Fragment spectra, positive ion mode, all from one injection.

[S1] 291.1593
strong (>30%): 71.0859 [C5H11+] 113.0599 [C6H9O2+ (loss of C11H14O2)] 177.0551 [C10H9O3+ (loss of C7H14O)] 291.1593 [precursor]
medium (5-30%): 99.0805 [C6H11O+ (loss of C11H12O3)] 135.0808 [C9H11O+ (loss of C8H12O3)] 141.0914 [C8H13O2+ (loss of C9H10O2)] 145.0287 [C9H5O2+ (loss of C8H18O2)] 178.0583 241.1224 [C16H17O2+ (loss of CH6O2)]
[M+H]+ of C17H22O4; best candidate, uncertain: 3-hydroxy-1-(4-hydroxy-3-methoxyphenyl)deca-1,3-dien-5-one, CCCCCC(=O)C=C(O)C=Cc1ccc(O)c(OC)c1. Confidence 0.52. Retention time: 332 s.
Candidates for C17H22O4 [M+H]+, with the chance of each: 52% 3-hydroxy-1-(4-hydroxy-3-methoxyphenyl)deca-1,3-dien-5-one, CCCCCC(=O)C=C(O)C=Cc1ccc(O)c(OC)c1 | 4% CCCCCC(=O)C=C(O)C=Cc1ccc(O)c(CO)c1 | 44% not listed

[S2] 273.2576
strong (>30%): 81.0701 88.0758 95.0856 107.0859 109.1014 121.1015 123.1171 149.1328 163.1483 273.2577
Low-mass fragments fit 163.1483 C12H19+, 149.1328 C11H17+, 123.1171 C9H15+, 121.1015 C9H13+, 109.1014 C8H13+, 107.0859 C8H11+, 95.0856 C7H11+, 81.0701 C6H9+. Retention time: 340 s.

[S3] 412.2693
strong (>30%): 151.0756 [C9H11O2+]
medium (5-30%): 81.0701 [C6H9+] 84.0810 95.0856 [C7H11+] 109.1015 [C8H13+] 177.0914 [C11H13O2+] 191.1071 [C12H15O2+] 205.1226 [C13H17O2+] 275.2004 [C18H27O2+ (loss of C4H11NO4)] 345.2381
[M+NH4]+ of C22H34O6; probably CCCCCC(CC(CCc1ccc(OC)c(OC)c1)OC(C)=O)OC(C)=O or a near isomer. Confidence 0.72. Retention time: 347 s.
Candidates for C22H34O6 [M+NH4]+, with the chance of each: 72% CCCCCC(CC(CCc1ccc(OC)c(OC)c1)OC(C)=O)OC(C)=O | 28% not listed

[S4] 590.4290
strong (>30%): 89.0598 133.0863 180.1021 [C10H14NO2+] 299.1392 301.1547
medium (5-30%): 71.0859 [C5H11+] 85.1013 [C6H13+] 87.0442 [C4H7O2+] 121.0651 [C8H9O+] 303.1706
Composition C31H60NO9+; not identified further. Likely class: Phenol ethers. Confidence 0.99. Retention time: 348 s.

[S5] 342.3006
strong (>30%): 76.0396 [C2H6NO2+]
medium (5-30%): 69.0703 [C5H9+] 97.1013 [C7H13+] 121.1015 [C9H13+] 135.1171 [C10H15+] 163.0755 233.1901 251.2371 [C17H31O+ (loss of C3H9NO2)] 301.1414 326.2683
[M+H]+ of C20H39NO3; a weak lead is N-octadecanoyl-glycine, CCCCCCCCCCCCCCCCCC(=O)NCC(=O)O or something close to it. Confidence 0.69. Retention time: 350 s.
Candidates for C20H39NO3 [M+H]+, with the chance of each: 69% N-octadecanoyl-glycine, CCCCCCCCCCCCCCCCCC(=O)NCC(=O)O | 31% not listed

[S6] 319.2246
strong (>30%): 57.0704 [C4H9+] 69.0702 [C5H9+] 71.0859 [C5H11+] 81.0701 [C6H9+] 83.0857 [C6H11+] 95.0856 [C7H11+] 135.1171 [C10H15+ (loss of C8H17NaO3)] 247.2422 265.2527 319.2246 [precursor]
Tentative composition C18H32NaO3+. Confidence 0.50. Retention time: 353 s.

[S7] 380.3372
strong (>30%): 89.0598 133.0863
medium (5-30%): 57.0704 [C4H9+] 71.0859 [C5H11+] 84.0810 85.1013 [C6H13+] 98.0602 135.0444 195.1232 [C8H19O5+ (loss of C12H27N)] 363.3102 [C20H43O5+ (loss of NH3)]
[M+NH4]+ of C20H42O5; probably 3,6,9,12-Tetraoxatetracosan-1-ol, CCCCCCCCCCCCOCCOCCOCCOCCO or a near isomer. Likely class: Organooxygen compounds. Confidence 0.76. Retention time: 364 s.
Candidates for C20H42O5 [M+NH4]+, with the chance of each: 76% 3,6,9,12-Tetraoxatetracosan-1-ol, CCCCCCCCCCCCOCCOCCOCCOCCO | 24% not listed

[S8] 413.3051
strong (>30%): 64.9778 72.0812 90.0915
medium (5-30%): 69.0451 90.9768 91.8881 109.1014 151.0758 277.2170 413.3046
Low-mass fragments fit 151.0758 C9H11O2+, 109.1014 C8H13+, 90.0915 C4H12NO+, 72.0812 C4H10N+, 69.0451 C3H5N2+. Retention time: 375 s.

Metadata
Species: Homo sapiens
MS platform: Q Exactive
Extract: methanol-water (1:1)
Material form: aqueous
Method: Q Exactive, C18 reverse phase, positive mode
Material: feces
Treatment: vegan diet
Title: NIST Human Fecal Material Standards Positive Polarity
